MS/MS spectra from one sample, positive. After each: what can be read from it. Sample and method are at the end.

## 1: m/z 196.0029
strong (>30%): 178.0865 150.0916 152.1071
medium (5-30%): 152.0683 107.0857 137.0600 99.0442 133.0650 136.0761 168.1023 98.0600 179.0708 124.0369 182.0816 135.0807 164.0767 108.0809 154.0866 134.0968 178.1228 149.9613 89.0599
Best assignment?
Likely iron adduct ion: FeC4H12O5+. This scan alone may not settle the call. (p = 0.95). RT 581 s.

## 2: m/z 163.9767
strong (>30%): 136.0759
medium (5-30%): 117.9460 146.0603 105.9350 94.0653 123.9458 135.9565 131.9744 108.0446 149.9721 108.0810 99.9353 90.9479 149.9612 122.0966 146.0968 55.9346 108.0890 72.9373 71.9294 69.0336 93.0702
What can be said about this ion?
Likely inorganic or metal-containing ion. (p = 0.80). RT 581 s.

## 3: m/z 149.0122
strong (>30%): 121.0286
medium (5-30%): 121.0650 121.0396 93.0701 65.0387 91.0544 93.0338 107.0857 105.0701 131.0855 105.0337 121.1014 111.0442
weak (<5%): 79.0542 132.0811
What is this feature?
No annotation. RT 582 s.

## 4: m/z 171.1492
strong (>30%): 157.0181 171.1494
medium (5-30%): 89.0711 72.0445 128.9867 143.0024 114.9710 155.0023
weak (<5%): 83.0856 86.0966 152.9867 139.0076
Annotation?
Best ion formula, uncertain: C9H19N2O+. Much of the strong signal is not assigned to this ion. RT 583 s.

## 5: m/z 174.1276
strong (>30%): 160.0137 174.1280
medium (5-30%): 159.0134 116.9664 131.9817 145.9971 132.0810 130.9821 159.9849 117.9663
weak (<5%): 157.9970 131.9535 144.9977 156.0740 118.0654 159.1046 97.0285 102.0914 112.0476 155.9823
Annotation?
Best ion formula, uncertain: C12H16N+. Another ion of the same compound would help confirm this. Much of the strong signal is not assigned to this ion. RT 583 s.

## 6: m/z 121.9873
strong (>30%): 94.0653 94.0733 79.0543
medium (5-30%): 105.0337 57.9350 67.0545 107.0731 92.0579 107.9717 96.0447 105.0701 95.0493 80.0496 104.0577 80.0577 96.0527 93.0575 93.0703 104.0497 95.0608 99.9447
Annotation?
No annotation. RT 584 s.

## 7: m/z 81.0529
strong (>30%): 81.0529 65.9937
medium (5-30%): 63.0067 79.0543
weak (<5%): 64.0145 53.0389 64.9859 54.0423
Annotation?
Best ion formula, uncertain: C5H6N+. The selected precursor is its M+1 isotope peak. RT 585 s.

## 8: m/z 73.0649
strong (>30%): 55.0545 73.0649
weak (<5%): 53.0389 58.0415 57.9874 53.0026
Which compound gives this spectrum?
C4H9O+; most likely C4H8O as [M+H]+. No structure assigned. Class: Organooxygen compounds. (p = 0.95). RT 586 s.
Candidates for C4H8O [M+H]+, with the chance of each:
- Butanone, CCC(C)=O (0.47)
- 2-methylpropanal, CC(C)C=O (0.11)
- other (0.42)
Fragment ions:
- m/z 73.0649 C4H9O+ (precursor)
- m/z 55.0545 C4H7+ loss of H2O

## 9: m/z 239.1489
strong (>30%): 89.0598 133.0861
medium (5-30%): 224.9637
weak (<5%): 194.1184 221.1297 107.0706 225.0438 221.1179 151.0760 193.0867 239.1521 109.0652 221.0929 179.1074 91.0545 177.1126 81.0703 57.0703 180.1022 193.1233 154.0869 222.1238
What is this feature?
[M+H]+ of C10H22O6; best candidate, uncertain: pentaethylene glycol, OCCOCCOCCOCCOCCO. (p = 0.60). RT 587 s.
Candidates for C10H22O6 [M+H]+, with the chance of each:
- pentaethylene glycol, OCCOCCOCCOCCOCCO (0.60)
- 4-[2-[2-(2-hydroxyethoxy)ethoxy]ethoxy]butane-1,3-diol, OCCOCCOCCOCC(O)CCO (0.03)
- other (0.37)
Fragment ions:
- m/z 239.1521 C10H23O6+ (precursor)
- m/z 133.0861 C6H13O3+
- m/z 89.0598 C4H9O2+

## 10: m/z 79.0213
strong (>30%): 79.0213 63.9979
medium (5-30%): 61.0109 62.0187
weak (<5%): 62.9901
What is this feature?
[M+H]+ of C2H6OS: Dimethyl sulfoxide, C[S+](C)[O-]. (p = 0.90). RT 588 s.
Candidates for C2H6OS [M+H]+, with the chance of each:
- Dimethyl sulfoxide, C[S+](C)[O-] (0.90)
- other (0.10)
Fragment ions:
- m/z 79.0213 C2H7OS+ (precursor)
- m/z 61.0109 C2H5S+ loss of H2O

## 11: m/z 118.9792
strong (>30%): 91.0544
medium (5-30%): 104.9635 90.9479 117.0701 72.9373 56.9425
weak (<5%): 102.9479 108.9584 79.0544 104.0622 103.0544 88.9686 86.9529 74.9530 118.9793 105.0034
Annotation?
Precursor loses C2H4 to 90.9479. RT 589 s.

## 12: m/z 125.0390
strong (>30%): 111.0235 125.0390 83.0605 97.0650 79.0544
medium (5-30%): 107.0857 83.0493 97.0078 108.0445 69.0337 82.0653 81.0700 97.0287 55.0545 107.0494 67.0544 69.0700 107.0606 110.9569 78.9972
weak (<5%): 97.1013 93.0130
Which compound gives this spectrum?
Precursor loses C2H4 to 97.0078. RT 589 s.

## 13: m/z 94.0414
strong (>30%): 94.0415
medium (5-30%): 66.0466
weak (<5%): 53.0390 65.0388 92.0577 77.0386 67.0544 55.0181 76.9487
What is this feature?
Precursor loses CO to 66.0466. Low-mass fragments fit 77.0386 C6H5+, 65.0388 C5H5+, 53.0390 C4H5+. RT 590 s.

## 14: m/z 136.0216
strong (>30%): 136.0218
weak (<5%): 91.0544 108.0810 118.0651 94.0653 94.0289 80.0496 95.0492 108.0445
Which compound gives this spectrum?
Best ion formula, uncertain: C7H6NS+. RT 590 s.

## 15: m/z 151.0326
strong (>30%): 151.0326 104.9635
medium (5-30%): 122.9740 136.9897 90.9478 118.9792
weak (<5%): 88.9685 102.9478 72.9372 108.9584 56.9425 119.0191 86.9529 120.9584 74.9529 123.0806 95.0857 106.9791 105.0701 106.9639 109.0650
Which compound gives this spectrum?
Likely inorganic or metal-containing ion. (p = 0.80). RT 593 s.

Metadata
Acquired on: Q Exactive HF
Preparation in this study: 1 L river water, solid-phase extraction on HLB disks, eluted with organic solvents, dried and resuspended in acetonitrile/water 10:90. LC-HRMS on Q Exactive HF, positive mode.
Setting: river, Luxembourg monitoring
Method: LC-HRMS Q Exactive HF, positive mode
Extract: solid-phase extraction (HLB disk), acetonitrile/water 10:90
Material: river surface water
Dataset: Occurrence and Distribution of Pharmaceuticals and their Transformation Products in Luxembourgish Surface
